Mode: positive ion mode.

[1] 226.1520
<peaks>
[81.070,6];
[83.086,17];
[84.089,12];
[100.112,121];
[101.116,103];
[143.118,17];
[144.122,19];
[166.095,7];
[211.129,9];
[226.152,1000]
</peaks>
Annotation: Small ions: 143.118 C7H15N2O+, 100.112 C6H14N+, 83.086 C6H11+. Observed at 8.4 min.

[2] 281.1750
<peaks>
[95.086,71] [C7H11+ (C9H14O4 lost)];
[101.060,101] [C5H9O2+ (C11H16O2 lost)];
[109.101,195] [C8H13+ (C8H12O4 lost)];
[119.086,87] [C9H11+ (C7H14O4 lost)];
[129.055,655] [C6H9O3+ (C10H16O lost)];
[139.075,71] [C8H11O2+ (C8H14O2 lost)];
[151.076,113] [C9H11O2+ (C7H14O2 lost)];
[161.097,95] [C11H13O+ (C5H12O3 lost)];
[165.091,113] [C10H13O2+ (C6H12O2 lost)];
[171.117,74] [C13H15+ (C3H10O4 lost)];
[189.091,72];
[189.128,123] [C13H17O+ (C3H8O3 lost)];
[193.086,423] [C11H13O3+ (C5H12O lost)];
[203.143,72] [C14H19O+ (C2H6O3 lost)];
[221.117,77] [C13H17O3+ (C3H8O lost)];
[221.154,124] [C14H21O2+ (C2H4O2 lost)];
[225.111,96];
[236.201,1000];
[249.149,441] [C15H21O3+ (CH4O lost)];
[263.165,84] [C16H23O3+ (H2O lost)];
[264.196,99];
[281.175,494] [precursor]
</peaks>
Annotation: The ion is C16H25O4+. (p = 1.00). Observed at 8.7 min.

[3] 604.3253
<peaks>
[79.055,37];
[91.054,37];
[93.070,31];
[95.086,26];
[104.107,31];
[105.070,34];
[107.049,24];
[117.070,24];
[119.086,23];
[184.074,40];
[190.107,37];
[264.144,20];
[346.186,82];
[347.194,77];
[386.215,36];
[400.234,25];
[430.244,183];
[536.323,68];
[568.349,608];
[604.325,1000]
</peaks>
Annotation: Neutral losses: HCl to 568.349. Small ions: 105.070 C8H9+, 104.107 C5H14NO+, 93.070 C7H9+, 91.054 C7H7+, 79.055 C6H7+. Observed at 8.7 min.

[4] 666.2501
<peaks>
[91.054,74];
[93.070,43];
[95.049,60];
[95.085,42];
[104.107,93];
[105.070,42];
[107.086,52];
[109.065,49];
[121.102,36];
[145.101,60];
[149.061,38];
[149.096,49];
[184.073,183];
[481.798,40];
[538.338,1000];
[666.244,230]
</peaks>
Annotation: Small ions: 107.086 C8H11+, 104.107 C5H14NO+, 95.049 C6H7O+, 91.054 C7H7+. Observed at 8.7 min.

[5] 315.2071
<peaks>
[93.070,33];
[95.085,32];
[113.060,31];
[143.086,31];
[167.086,1000] [C13H11+ (C6H16N2O2 lost)];
[241.123,32];
[254.248,216];
[270.150,49] [C17H20NO2+ (C2H7N lost)];
[297.185,35]
</peaks>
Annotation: Best ion formula, uncertain: C19H27N2O2+. (p = 0.65). Observed at 8.8 min.

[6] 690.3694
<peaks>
[85.029,357] [C4H5O2+];
[91.039,288] [C3H7O3+];
[91.054,264] [C7H7+];
[93.070,281] [C7H9+];
[97.028,250] [C5H5O2+];
[105.070,270] [C8H9+];
[119.086,377] [C9H11+];
[131.086,388] [C10H11+];
[133.101,462] [C10H13+];
[145.050,290] [C6H9O4+];
[145.101,408] [C11H13+];
[147.117,264] [C11H15+];
[159.117,337] [C12H15+];
[161.133,268] [C12H17+];
[173.133,542] [C13H17+];
[175.148,287] [C13H19+];
[183.117,298] [C14H15+];
[213.164,340] [C16H21+];
[215.180,1000] [C16H23+];
[229.196,515] [C17H25+];
[239.180,660] [C18H23+];
[257.191,624] [C18H25O+]
</peaks>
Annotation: Best ion formula, uncertain: C33H56NO14+. Observed at 9.1 min.

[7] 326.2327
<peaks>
[81.070,601] [C6H9+];
[93.070,586] [C7H9+];
[95.049,447] [C6H7O+];
[95.086,619] [C7H11+];
[99.044,449] [C5H7O2+];
[105.070,457] [C8H9+];
[107.086,645] [C8H11+];
[121.101,578] [C9H13+];
[131.086,453] [C10H11+ (C8H21NO4 lost)];
[143.086,566] [C11H11+ (C7H21NO4 lost)];
[149.096,468] [C10H13O+ (C8H19NO3 lost)];
[157.102,580] [C12H13+ (C6H19NO4 lost)];
[161.097,541] [C11H13O+ (C7H19NO3 lost)];
[199.112,521];
[231.139,536] [C15H19O2+ (C3H13NO2 lost)];
[245.190,447] [C17H25O+ (CH7NO3 lost)];
[249.148,470] [C15H21O3+ (C3H11NO lost)];
[263.201,614] [C17H27O2+ (CH5NO2 lost)];
[277.144,461];
[291.194,1000];
[309.170,442];
[309.205,533]
</peaks>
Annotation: Likely formula C18H28O4 ([M+NH4]+, ion C18H32NO4+). (p = 0.90). Observed at 9.5 min.

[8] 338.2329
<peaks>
[79.055,182] [C6H7+];
[83.049,201] [C5H7O+];
[91.054,262] [C7H7+];
[93.070,213] [C7H9+];
[107.086,330] [C8H11+];
[117.070,182] [C9H9+];
[121.065,223] [C8H9O+];
[121.101,161] [C9H13+];
[131.086,265] [C10H11+];
[133.101,264] [C10H13+];
[149.060,502] [C9H9O2+ (C10H23NO2 lost)];
[159.081,184] [C11H11O+ (C8H21NO3 lost)];
[161.096,241] [C11H13O+ (C8H19NO3 lost)];
[201.092,156];
[201.128,213];
[229.123,172];
[243.139,153] [C16H19O2+ (C3H13NO2 lost)];
[261.149,201] [C16H21O3+ (C3H11NO lost)];
[302.284,157];
[303.160,508];
[303.196,192] [C19H27O3+ (H2O + NH3 lost)];
[321.170,1000]
</peaks>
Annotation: Likely formula C19H28O4 ([M+NH4]+, ion C19H32NO4+). (p = 0.94). Observed at 9.6 min.

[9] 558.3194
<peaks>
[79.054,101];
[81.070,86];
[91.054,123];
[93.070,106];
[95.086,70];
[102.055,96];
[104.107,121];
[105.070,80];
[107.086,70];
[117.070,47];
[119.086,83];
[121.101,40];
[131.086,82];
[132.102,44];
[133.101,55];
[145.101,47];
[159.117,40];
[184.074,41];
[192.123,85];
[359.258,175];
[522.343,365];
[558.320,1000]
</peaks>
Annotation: Neutral losses: HCl to 522.343. Small ions: 159.117 C12H15+, 133.101 C10H13+, 132.102 C6H14NO2+, 131.086 C10H11+, 121.101 C9H13+, 119.086 C9H11+, 117.070 C9H9+, 107.086 C8H11+, 105.070 C8H9+, 104.107 C5H14NO+, 102.055 C4H8NO2+, 95.086 C7H11+, 93.070 C7H9+, 91.054 C7H7+, 81.070 C6H9+, 79.054 C6H7+. Observed at 9.6 min.

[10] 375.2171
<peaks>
[79.055,433] [C6H7+];
[91.054,531] [C7H7+];
[93.070,449] [C7H9+];
[105.070,411] [C8H9+];
[107.049,409] [C7H7O+];
[107.086,536] [C8H11+];
[117.070,539] [C9H9+];
[119.086,485] [C9H11+];
[121.065,389] [C8H9O+];
[131.086,503] [C10H11+];
[133.101,422] [C10H13+];
[135.081,916] [C9H11O+];
[147.081,1000] [C10H11O+];
[149.096,520] [C10H13O+];
[161.096,616] [C11H13O+];
[251.143,504];
[265.159,431] [C19H21O+ (C3H10O4 lost)];
[275.144,576] [C20H19O+ (C2H12O4 lost)];
[293.154,569] [C20H21O2+ (C2H10O3 lost)];
[311.165,416] [C20H23O3+ (C2H8O2 lost)];
[325.180,550] [C21H25O3+ (CH6O2 lost)];
[343.191,584] [C21H27O4+ (CH4O lost)]
</peaks>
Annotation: Likely formula C22H30O5 ([M+H]+, ion C22H31O5+). (p = 0.83). Observed at 9.9 min.
Ranked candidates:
  COC1=CC(C)C2CC3OC(=O)CC4C(C)=C(OC)CC(C2(C)C1=O)C34C as [M+H]+ 34%
  Nigakilactone B, COC1=CC(C)C2CC3OC(=O)CC4C(C)C(OC)C(O)C(C2(C)C1=O)C34C as [M+H-H2O]+ 3%
  other 63%

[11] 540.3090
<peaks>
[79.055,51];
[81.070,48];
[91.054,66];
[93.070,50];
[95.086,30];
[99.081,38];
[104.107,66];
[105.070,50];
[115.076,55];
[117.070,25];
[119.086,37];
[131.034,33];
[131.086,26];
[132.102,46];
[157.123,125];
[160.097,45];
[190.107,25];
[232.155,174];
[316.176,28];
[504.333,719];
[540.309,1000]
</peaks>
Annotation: Neutral losses: HCl to 504.333. Small ions: 160.097 C7H14NO3+, 157.123 C9H17O2+, 132.102 C6H14NO2+, 119.086 C9H11+, 115.076 C6H11O2+, 105.070 C8H9+, 104.107 C5H14NO+, 99.081 C6H11O+, 93.070 C7H9+, 91.054 C7H7+, 81.070 C6H9+, 79.055 C6H7+. Observed at 9.9 min.

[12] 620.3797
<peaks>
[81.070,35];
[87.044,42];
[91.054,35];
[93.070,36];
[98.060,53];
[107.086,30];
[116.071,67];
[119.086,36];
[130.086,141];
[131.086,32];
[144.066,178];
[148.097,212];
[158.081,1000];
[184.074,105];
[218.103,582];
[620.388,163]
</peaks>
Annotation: Formula candidates: C34H54NO9+ (score 0.81, explains 100%). If C34H54NO9+: fragments: 218.103 C9H16NO5+, 158.081 C7H12NO3+, 87.044 C4H7O2+. Observed at 10.0 min.

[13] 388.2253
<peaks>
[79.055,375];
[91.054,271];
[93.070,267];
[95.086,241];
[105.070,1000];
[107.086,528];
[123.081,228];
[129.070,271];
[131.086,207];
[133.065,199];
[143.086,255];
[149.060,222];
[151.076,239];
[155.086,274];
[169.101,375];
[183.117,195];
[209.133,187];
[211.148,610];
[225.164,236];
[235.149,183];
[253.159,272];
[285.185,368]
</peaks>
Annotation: Small ions: 169.101 C13H13+, 155.086 C12H11+, 151.076 C9H11O2+, 143.086 C11H11+, 131.086 C10H11+, 129.070 C10H9+, 123.081 C8H11O+, 107.086 C8H11+, 105.070 C8H9+, 95.086 C7H11+, 93.070 C7H9+, 91.054 C7H7+, 79.055 C6H7+. Formula candidates: C19H35NO5P+ (score 0.11, explains 100%). Observed at 10.2 min.

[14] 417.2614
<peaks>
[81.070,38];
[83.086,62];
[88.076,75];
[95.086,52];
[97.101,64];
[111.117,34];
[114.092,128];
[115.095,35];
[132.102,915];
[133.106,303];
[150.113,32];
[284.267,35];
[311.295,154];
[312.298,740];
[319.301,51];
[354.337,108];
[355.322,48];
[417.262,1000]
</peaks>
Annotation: The ion is C23H38NaO5+. This ion alone may not settle the call. Observed at 10.3 min.

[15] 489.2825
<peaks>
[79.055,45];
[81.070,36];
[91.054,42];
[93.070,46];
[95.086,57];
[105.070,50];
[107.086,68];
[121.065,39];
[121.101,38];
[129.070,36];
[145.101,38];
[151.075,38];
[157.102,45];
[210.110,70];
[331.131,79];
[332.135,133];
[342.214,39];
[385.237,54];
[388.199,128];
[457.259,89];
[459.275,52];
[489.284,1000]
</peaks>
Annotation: Small ions: 157.102 C12H13+, 145.101 C11H13+, 129.070 C10H9+, 121.101 C9H13+, 121.065 C8H9O+, 107.086 C8H11+, 105.070 C8H9+, 95.086 C7H11+, 93.070 C7H9+, 91.054 C7H7+, 81.070 C6H9+, 79.055 C6H7+. Observed at 10.4 min.

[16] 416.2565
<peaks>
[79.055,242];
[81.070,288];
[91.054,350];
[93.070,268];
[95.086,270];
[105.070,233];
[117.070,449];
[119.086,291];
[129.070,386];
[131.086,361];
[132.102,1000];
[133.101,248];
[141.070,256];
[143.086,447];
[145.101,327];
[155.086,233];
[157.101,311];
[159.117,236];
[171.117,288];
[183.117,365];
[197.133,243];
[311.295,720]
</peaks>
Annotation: Small ions: 171.117 C13H15+, 159.117 C12H15+, 157.101 C12H13+, 155.086 C12H11+, 145.101 C11H13+, 143.086 C11H11+, 141.070 C11H9+, 133.101 C10H13+, 132.102 C6H14NO2+, 131.086 C10H11+, 129.070 C10H9+, 119.086 C9H11+, 117.070 C9H9+, 105.070 C8H9+, 95.086 C7H11+, 93.070 C7H9+, 91.054 C7H7+, 81.070 C6H9+, 79.055 C6H7+. Formula candidates: C21H39NO5P+ (score 0.29, explains 100%). Observed at 10.4 min.

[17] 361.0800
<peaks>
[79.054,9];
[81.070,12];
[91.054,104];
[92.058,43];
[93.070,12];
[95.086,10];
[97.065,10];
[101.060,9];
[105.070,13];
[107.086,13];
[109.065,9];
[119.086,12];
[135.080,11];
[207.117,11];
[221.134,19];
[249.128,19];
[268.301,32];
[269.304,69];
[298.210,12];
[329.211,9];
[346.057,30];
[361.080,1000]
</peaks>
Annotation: Small ions: 135.080 C9H11O+, 119.086 C9H11+, 109.065 C7H9O+, 107.086 C8H11+, 105.070 C8H9+, 101.060 C5H9O2+, 97.065 C6H9O+, 95.086 C7H11+, 93.070 C7H9+, 91.054 C7H7+, 81.070 C6H9+, 79.054 C6H7+. Observed at 10.6 min.

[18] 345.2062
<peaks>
[79.055,201] [C6H7+];
[81.070,280] [C6H9+];
[90.055,1000];
[91.054,144] [C7H7+];
[91.059,113];
[93.070,301] [C7H9+];
[95.086,112] [C7H11+];
[101.060,181] [C5H9O2+];
[105.070,143] [C8H9+];
[107.086,158] [C8H11+];
[119.086,118] [C9H11+];
[121.101,199] [C9H13+];
[123.117,129] [C9H15+];
[129.055,116] [C6H9O3+];
[133.101,261] [C10H13+];
[135.117,127] [C10H15+];
[151.112,647] [C10H15O+ (C11H14O3 lost)];
[181.050,156] [C9H9O4+ (C12H20 lost)];
[285.184,103] [C19H25O2+ (C2H4O2 lost)];
[313.181,285];
[327.272,161];
[345.206,191] [precursor]
</peaks>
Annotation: Best ion formula, uncertain: C21H29O4+. (p = 0.77). Observed at 10.6 min.

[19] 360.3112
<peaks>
[79.055,78] [C6H7+];
[81.070,108] [C6H9+];
[91.054,1000] [C7H7+];
[91.893,121];
[95.086,79] [C7H11+];
[105.034,138] [C7H5O+];
[109.101,77] [C8H13+];
[118.985,73];
[119.086,117] [C9H11+];
[119.110,65];
[145.065,87];
[145.101,103] [C11H13+];
[163.075,234];
[203.047,316];
[237.136,162];
[268.301,586] [C18H38N+ (C2H4O4 lost)];
[317.042,113];
[343.204,178]
</peaks>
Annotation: Best ion formula, uncertain: C20H42NO4+. This spectrum alone may not be enough to confirm it. (p = 0.54). Observed at 10.7 min.

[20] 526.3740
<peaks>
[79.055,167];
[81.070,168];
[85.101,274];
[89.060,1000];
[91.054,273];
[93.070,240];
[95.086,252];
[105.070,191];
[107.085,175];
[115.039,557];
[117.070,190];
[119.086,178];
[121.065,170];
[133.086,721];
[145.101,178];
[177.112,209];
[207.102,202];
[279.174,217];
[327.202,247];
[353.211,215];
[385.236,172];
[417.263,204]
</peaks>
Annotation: Formula candidates: C29H52NO7+ (score 0.76, explains 82%). If C29H52NO7+: peaks explained: 279.174 C20H23O+, 207.102 C12H15O3+, 145.101 C11H13+, 121.065 C8H9O+, 119.086 C9H11+, 117.070 C9H9+, 115.039 C5H7O3+, 107.085 C8H11+, 105.070 C8H9+, 95.086 C7H11+, 93.070 C7H9+, 91.054 C7H7+, 85.101 C6H13+, 81.070 C6H9+, 79.055 C6H7+. Observed at 10.8 min.

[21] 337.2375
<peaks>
[85.101,77] [C6H13+];
[86.105,34];
[89.060,386];
[90.063,104];
[133.086,109];
[134.089,52];
[151.097,238] [C6H15O4+ (C14H18 lost)];
[152.100,129];
[221.154,1000] [C14H21O2+ (C6H12O2 lost)];
[249.185,137] [C16H25O2+ (C4H8O2 lost)];
[320.288,141]
</peaks>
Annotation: Likely formula C20H32O4 ([M+H]+, ion C20H33O4+). (p = 0.89). Observed at 10.8 min.

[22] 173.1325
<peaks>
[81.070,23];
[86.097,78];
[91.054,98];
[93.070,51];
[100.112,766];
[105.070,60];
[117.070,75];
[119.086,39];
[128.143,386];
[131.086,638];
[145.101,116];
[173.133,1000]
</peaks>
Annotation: Neutral losses: C2H4 to 145.101, C3H6 to 131.086. Small ions: 145.101 C11H13+, 131.086 C10H11+, 119.086 C9H11+, 117.070 C9H9+, 105.070 C8H9+, 93.070 C7H9+, 91.054 C7H7+. Observed at 11.2 min.

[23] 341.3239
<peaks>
[81.070,68] [C6H9+];
[83.086,915] [C6H11+];
[85.101,392] [C6H13+];
[95.085,36];
[97.101,1000] [C7H13+];
[111.117,891] [C8H15+];
[125.133,268] [C9H17+];
[128.864,33];
[139.149,57] [C10H19+];
[150.993,32];
[158.894,33];
[211.206,35];
[213.142,71];
[314.289,61];
[314.335,52]
</peaks>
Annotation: Likely formula C22H44S ([M+H]+, ion C22H45S+). (p = 0.84). Observed at 12.3 min.

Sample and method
Source given for the study: Ocean Environmental Samples
MS platform: Q Exactive
Study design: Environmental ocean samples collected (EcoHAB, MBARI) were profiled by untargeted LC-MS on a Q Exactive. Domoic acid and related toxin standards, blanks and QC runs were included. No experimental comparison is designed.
Method: Q Exactive
Data set: 220420 EcoHABMBARI0421 EnvMetabOrbi
